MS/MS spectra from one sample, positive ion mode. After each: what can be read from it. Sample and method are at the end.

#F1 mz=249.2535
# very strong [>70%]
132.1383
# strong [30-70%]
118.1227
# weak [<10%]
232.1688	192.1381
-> Small ions: 132.1383 C7H18NO+, 118.1227 C6H16NO+. Retention 79.4 min.

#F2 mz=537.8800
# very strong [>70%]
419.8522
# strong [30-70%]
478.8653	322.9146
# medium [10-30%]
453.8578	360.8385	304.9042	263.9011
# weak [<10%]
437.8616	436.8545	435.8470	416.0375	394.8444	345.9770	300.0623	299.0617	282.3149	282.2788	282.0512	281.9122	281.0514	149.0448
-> Likely inorganic or metal-containing ion. Retention 79.4 min.

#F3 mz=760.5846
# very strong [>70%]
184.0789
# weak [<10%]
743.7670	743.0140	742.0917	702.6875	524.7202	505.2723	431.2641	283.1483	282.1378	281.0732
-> Ion formula C42H83NO8P+; adduct and structure open. Much of the strong signal is not assigned to this ion. Retention 79.1 min.

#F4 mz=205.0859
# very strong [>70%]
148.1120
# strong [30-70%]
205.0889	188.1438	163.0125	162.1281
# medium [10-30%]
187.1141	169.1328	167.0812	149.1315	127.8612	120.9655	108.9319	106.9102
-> Ion formula probably C12H13O3+. This scan alone may not settle the call. Retention 78.9 min.

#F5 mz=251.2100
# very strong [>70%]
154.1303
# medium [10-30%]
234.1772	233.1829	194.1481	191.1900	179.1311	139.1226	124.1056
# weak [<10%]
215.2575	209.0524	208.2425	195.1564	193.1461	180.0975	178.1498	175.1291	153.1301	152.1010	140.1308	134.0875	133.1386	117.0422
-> Precursor loses C2H4O2 to 191.1900. Small ions: 139.1226 C8H15N2+. Retention 79.5 min.

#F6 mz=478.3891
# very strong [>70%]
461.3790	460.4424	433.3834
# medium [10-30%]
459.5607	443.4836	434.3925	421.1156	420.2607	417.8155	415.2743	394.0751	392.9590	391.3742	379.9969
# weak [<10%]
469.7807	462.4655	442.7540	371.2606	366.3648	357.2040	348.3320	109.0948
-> Ion formula probably C29H52NO4+. Much of the strong signal is not assigned to this ion. Retention 79.3 min.

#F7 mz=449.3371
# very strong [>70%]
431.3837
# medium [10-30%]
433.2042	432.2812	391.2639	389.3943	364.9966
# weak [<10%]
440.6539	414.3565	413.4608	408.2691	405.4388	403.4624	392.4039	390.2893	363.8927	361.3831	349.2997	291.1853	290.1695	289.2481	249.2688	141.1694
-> Ion formula probably C26H45N2O4+. This scan alone may not settle the call. Much of the strong signal is not assigned to this ion. Retention 79.5 min.

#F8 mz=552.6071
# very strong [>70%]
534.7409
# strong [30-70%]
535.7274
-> Likely inorganic or metal-containing ion. This scan alone may not settle the call. Retention 79.2 min.

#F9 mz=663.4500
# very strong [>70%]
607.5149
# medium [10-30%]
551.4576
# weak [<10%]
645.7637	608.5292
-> Ion formula C42H64O4P+; adduct and structure open. This scan alone may not settle the call. Much of the strong signal is not assigned to this ion. Retention 78.6 min.

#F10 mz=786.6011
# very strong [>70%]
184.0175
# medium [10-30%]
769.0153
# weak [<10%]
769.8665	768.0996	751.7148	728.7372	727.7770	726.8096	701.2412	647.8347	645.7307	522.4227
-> Ion formula probably C44H85NO8P+. Retention 79.6 min.

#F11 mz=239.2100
# very strong [>70%]
239.2115 [precursor]
# strong [30-70%]
182.1537 [C11H20NO+]
# medium [10-30%]
222.1851 [C14H24NO+]	196.1693 [C12H22NO+]
# weak [<10%]
221.2011 [C14H25N2+]	197.0406	196.0393	180.9950	179.0263	178.1589 [C12H20N+]	164.1432 [C11H18N+]	140.1263	139.1229 [C8H15N2+]	139.1115 [C9H15O+]	138.1276 [C9H16N+]	138.0004	127.1311	126.1276 [C8H16N+]	125.0961 [C8H13O+]	124.1120 [C8H14N+]	116.9679	98.0964 [C6H12N+]
-> C14H27N2O+; most likely C14H26N2O as [M+H]+. No structure assigned. Retention 78.6 min.

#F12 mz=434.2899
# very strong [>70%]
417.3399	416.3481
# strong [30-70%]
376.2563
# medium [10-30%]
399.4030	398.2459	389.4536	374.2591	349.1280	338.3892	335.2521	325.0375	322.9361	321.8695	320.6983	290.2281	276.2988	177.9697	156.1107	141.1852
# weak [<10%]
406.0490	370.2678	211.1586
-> Ion formula probably C25H40NO5+. This scan alone may not settle the call. Much of the strong signal is not assigned to this ion. Retention 79.1 min.

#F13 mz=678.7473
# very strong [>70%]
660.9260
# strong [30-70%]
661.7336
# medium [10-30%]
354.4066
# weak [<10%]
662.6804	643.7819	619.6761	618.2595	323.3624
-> Likely inorganic or metal-containing ion. This scan alone may not settle the call. Retention 78.8 min.

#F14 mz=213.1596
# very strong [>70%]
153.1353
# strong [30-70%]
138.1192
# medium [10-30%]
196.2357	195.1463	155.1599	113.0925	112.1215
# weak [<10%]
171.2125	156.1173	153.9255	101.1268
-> C11H21N2O2+; most likely C11H20N2O2 as [M+H]+. No structure assigned. Much of the strong signal is not assigned to this ion. Retention 78.6 min.

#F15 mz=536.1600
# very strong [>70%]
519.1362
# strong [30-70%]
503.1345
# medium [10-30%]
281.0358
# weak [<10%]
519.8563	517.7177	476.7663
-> Likely siloxane background ion. This scan alone may not settle the call. Retention 79.2 min.

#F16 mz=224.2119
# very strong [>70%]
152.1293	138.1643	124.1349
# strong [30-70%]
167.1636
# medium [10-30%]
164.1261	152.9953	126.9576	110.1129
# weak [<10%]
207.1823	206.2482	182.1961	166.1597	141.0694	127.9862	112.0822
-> Ion formula C13H26N3+; adduct and structure open. This scan alone may not settle the call. Much of the strong signal is not assigned to this ion. Retention 78.7 min.

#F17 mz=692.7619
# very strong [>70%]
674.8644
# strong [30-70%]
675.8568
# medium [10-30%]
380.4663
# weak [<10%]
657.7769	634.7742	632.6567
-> Likely inorganic or metal-containing ion. Retention 78.6 min.

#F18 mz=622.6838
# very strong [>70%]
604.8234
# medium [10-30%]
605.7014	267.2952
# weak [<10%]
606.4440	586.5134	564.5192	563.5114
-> Ion formula probably C42H88NO+. This scan alone may not settle the call. Retention 78.8 min.

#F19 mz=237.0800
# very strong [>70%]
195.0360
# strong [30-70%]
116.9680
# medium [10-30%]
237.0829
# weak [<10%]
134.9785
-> Probably not a sample metabolite as such: calcium adduct ion, CaC8H21O3S+. Retention 79.0 min.

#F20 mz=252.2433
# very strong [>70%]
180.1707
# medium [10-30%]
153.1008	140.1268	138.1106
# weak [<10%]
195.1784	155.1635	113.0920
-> Ion formula C15H30N3+; adduct and structure open. This scan alone may not settle the call. Much of the strong signal is not assigned to this ion. Retention 78.7 min.

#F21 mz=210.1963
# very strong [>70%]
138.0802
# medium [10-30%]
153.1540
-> Ion formula C12H24N3+; adduct and structure open. This scan alone may not settle the call. Much of the strong signal is not assigned to this ion. Retention 79.4 min.

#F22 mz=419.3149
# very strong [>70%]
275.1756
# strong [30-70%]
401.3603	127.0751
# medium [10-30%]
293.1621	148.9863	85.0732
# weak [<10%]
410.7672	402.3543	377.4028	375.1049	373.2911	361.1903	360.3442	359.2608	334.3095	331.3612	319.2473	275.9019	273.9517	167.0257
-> Ion formula probably C26H43O4+. This scan alone may not settle the call. Much of the strong signal is not assigned to this ion. Retention 79.1 min.

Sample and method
Species: Homo sapiens
Acquired on: LTQ Orbitrap Velos
Method: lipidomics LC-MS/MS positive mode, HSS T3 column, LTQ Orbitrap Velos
Material: primary human airway epithelial cells
Time: 0 h
Treatment: mock infection
Study: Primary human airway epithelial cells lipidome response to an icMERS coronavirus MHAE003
